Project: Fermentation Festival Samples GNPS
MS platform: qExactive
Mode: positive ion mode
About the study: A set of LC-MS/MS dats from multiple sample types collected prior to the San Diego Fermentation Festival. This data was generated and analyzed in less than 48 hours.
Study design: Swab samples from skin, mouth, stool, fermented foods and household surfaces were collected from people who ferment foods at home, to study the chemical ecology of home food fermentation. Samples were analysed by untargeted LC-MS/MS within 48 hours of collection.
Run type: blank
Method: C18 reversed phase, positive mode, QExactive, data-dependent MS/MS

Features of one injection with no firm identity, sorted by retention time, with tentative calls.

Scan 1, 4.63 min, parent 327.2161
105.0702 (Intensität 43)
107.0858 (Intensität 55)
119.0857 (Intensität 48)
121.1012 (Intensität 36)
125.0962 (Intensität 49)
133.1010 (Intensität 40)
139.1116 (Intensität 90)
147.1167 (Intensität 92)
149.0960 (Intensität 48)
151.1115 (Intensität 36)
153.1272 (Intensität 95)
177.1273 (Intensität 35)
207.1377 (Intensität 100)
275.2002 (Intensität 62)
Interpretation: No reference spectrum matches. No confident formula. By mass alone: 149.0960 C10H13O+, 147.1167 C11H15+, 133.1010 C10H13+, 125.0962 C8H13O+, 119.0857 C9H11+, 107.0858 C8H11+, 105.0702 C8H9+.

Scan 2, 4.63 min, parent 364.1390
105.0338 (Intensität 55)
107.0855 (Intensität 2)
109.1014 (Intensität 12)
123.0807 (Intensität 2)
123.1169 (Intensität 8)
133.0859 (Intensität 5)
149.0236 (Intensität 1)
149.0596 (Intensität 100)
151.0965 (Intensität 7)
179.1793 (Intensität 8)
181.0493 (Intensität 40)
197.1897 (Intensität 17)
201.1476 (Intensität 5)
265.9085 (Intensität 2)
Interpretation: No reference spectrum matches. No confident formula. By mass alone: 133.0859 C6H13O3+, 123.1169 C9H15+, 109.1014 C8H13+.

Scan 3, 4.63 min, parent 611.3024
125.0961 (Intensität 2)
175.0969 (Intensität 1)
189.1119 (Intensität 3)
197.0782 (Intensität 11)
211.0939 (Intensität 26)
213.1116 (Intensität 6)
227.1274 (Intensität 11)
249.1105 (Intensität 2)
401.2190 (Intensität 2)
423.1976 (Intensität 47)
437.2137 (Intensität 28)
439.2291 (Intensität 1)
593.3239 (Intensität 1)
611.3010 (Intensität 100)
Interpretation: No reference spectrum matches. No confident formula.
